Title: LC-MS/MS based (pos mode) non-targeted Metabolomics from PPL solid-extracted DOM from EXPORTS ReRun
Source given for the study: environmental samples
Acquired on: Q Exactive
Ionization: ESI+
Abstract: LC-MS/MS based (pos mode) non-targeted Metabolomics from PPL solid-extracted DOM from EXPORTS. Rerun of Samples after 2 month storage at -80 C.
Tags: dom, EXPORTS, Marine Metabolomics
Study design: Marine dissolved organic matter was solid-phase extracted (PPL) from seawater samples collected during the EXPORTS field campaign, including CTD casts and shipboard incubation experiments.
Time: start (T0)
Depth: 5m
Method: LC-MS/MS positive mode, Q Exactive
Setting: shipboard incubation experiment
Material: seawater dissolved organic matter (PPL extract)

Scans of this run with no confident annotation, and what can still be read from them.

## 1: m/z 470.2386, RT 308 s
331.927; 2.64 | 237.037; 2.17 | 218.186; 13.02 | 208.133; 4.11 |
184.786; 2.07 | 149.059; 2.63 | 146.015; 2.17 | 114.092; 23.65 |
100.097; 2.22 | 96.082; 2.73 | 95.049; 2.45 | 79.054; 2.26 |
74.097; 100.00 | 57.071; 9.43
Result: Tentative formulas, best first: C23H36NO9+, score 0.50. If C23H36NO9+: main product ions: 208.133 C12H18NO2+, 57.071 C4H9+. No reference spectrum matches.

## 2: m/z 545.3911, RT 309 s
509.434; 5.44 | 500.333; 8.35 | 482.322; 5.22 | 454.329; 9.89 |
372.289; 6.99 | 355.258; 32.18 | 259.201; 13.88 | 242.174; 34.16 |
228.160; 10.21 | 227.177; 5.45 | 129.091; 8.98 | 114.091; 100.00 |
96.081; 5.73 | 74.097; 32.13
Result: Low-mass fragments fit 129.091 C7H13O2+, 114.091 C6H12NO+, 96.081 C6H10N+, 74.097 C4H12N+. No confident formula. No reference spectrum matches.

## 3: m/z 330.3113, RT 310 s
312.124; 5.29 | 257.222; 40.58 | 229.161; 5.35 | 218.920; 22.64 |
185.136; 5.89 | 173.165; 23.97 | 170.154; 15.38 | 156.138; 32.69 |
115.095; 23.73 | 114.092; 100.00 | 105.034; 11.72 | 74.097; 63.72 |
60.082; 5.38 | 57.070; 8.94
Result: Tentative composition C18H40N3O2+. Confidence 0.77.
Peak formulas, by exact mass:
m/z 257.222 C14H29N2O2+ (loss of C4H11N)
m/z 173.165 C9H21N2O+ (loss of C9H19NO)
m/z 170.154 C10H20NO+ (loss of C8H20N2O)
m/z 156.138 C9H18NO+ (loss of C9H22N2O)
m/z 114.092 C6H12NO+
m/z 105.034 C7H5O+
m/z 74.097 C4H12N+
m/z 60.082 C3H10N+
m/z 57.070 C4H9+

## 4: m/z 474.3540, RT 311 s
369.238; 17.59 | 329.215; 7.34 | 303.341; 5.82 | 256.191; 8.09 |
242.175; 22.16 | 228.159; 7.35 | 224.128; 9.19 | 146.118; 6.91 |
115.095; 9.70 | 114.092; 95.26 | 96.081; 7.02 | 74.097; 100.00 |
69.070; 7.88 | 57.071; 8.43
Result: Tentative composition C24H48N3O6+. A better scan would help confirm this. Confidence 0.69.
Peak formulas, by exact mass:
m/z 256.191 C14H26NO3+
m/z 224.128 C12H18NO3+
m/z 146.118 C7H16NO2+
m/z 114.092 C6H12NO+
m/z 96.081 C6H10N+
m/z 74.097 C4H12N+
m/z 69.070 C5H9+
m/z 57.071 C4H9+

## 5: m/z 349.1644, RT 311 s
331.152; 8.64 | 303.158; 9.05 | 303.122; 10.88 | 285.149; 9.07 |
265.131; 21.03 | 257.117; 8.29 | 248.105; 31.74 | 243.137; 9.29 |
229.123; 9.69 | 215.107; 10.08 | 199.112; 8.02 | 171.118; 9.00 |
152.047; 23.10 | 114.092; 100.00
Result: Ion C19H25O6+, likely [M+H]+ of C19H24O6; structure open. Much of the strong signal is not assigned to this ion.

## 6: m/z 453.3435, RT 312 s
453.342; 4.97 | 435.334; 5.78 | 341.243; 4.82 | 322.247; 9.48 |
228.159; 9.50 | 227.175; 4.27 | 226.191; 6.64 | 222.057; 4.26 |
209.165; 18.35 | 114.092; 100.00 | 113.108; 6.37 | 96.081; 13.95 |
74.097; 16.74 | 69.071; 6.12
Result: Likely O=C1CCCCCNC(=O)CCCCCNC(=O)CCCCCNC(=O)CCCCCN1 (C24H44N4O4, [M+H]+). Class: Lactams. Confidence 0.74.
Peak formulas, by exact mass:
m/z 453.342 C24H45N4O4+ (precursor)
m/z 435.334 C24H43N4O3+ (loss of H2O)
m/z 228.159 C12H22NO3+
m/z 227.175 C12H23N2O2+
m/z 226.191 C12H24N3O+
m/z 209.165 C12H21N2O+
m/z 114.092 C6H12NO+
m/z 113.108 C6H13N2+
m/z 96.081 C6H10N+
m/z 74.097 C4H12N+
m/z 69.071 C5H9+
Possible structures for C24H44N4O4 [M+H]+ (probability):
O=C1CCCCCNC(=O)CCCCCNC(=O)CCCCCNC(=O)CCCCCN1, p=74%
not listed, p=26%

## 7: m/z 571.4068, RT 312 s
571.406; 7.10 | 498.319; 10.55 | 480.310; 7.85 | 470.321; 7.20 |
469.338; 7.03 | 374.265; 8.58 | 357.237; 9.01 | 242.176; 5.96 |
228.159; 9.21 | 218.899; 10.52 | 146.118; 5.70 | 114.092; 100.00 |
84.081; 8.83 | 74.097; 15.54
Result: Tentative composition C29H55N4O7+. Confidence 0.55.
Peak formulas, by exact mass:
m/z 571.406 C29H55N4O7+ (precursor)
m/z 498.319 C25H44N3O7+ (loss of C4H11N)
m/z 242.176 C13H24NO3+
m/z 146.118 C7H16NO2+
m/z 114.092 C6H12NO+
m/z 84.081 C5H10N+
m/z 74.097 C4H12N+

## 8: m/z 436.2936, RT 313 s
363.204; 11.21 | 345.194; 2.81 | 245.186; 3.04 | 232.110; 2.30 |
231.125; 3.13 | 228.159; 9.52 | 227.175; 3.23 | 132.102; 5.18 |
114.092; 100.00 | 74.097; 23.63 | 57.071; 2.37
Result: Low-mass fragments fit 132.102 C6H14NO2+, 114.092 C6H12NO+, 74.097 C4H12N+. No confident formula. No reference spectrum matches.

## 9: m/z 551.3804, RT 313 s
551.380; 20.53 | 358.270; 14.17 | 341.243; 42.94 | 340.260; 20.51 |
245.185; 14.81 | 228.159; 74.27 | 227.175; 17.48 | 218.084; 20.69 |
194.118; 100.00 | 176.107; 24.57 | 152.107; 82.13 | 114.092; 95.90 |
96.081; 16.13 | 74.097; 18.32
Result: Low-mass fragments fit 152.107 C9H14NO+, 114.092 C6H12NO+, 96.081 C6H10N+, 74.097 C4H12N+. No confident formula. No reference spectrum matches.

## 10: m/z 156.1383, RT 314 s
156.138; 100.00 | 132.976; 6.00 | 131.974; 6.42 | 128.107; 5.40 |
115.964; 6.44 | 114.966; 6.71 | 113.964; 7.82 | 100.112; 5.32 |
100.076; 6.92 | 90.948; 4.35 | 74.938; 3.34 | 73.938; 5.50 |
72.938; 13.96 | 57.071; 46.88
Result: Ion C9H18NO+, likely [M+H]+ of C9H17NO; structure open. Confidence 0.84.
Peak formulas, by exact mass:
m/z 156.138 C9H18NO+ (precursor)
m/z 128.107 C7H14NO+ (loss of C2H4)
m/z 100.112 C6H14N+ (loss of C3H4O)
m/z 100.076 C5H10NO+ (loss of C4H8)
m/z 57.071 C4H9+ (loss of C5H9NO)

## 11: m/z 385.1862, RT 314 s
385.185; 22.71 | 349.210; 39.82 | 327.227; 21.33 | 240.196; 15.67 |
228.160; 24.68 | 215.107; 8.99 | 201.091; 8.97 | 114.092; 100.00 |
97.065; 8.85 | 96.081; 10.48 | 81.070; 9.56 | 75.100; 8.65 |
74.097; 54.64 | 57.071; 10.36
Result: Losses from the precursor: HCl to 349.210. Low-mass fragments fit 114.092 C6H12NO+, 97.065 C6H9O+, 96.081 C6H10N+, 81.070 C6H9+, 74.097 C4H12N+, 57.071 C4H9+. No confident formula. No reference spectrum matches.

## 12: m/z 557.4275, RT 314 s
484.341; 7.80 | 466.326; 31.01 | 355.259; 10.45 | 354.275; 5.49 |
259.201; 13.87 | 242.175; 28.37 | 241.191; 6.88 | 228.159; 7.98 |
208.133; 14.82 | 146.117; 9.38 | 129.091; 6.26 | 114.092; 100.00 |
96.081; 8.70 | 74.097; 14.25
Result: Low-mass fragments fit 146.117 C7H16NO2+, 129.091 C7H13O2+, 114.092 C6H12NO+, 96.081 C6H10N+, 74.097 C4H12N+. No confident formula. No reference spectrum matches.

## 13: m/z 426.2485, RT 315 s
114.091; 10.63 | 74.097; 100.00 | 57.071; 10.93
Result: Low-mass fragments fit 114.091 C6H12NO+, 74.097 C4H12N+, 57.071 C4H9+. Tentative formulas, best first: C22H36NO7+, score 0.87. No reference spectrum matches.

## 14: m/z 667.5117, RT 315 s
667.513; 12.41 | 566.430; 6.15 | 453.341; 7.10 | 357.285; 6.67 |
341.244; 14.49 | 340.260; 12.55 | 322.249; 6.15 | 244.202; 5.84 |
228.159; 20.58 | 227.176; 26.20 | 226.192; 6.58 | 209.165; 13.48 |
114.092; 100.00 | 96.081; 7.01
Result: Tentative composition C35H67N6O6+. Confidence 0.54.
Peak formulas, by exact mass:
m/z 667.513 C35H67N6O6+ (precursor)
m/z 453.341 C19H45N6O6+
m/z 341.244 C18H33N2O4+
m/z 340.260 C18H34N3O3+
m/z 322.249 C18H32N3O2+
m/z 244.202 C12H26N3O2+
m/z 228.159 C12H22NO3+
m/z 227.176 C12H23N2O2+
m/z 226.192 C12H24N3O+
m/z 209.165 C12H21N2O+
m/z 114.092 C6H12NO+
m/z 96.081 C6H10N+
Possible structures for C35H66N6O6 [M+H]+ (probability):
CCCCC(=O)NCCCCCC(=O)NCCCCCC(=O)NCCCCCC(=O)NCCCCCC(=O)NCCCCCC(N)=O (in silico), p=12%
not listed, p=88%

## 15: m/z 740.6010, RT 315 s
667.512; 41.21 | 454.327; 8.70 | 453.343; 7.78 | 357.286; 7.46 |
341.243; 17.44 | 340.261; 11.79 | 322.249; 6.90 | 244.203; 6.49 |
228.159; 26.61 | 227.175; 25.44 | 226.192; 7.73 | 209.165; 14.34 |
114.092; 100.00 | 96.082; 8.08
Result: Low-mass fragments fit 114.092 C6H12NO+, 96.082 C6H10N+. No confident formula. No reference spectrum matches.
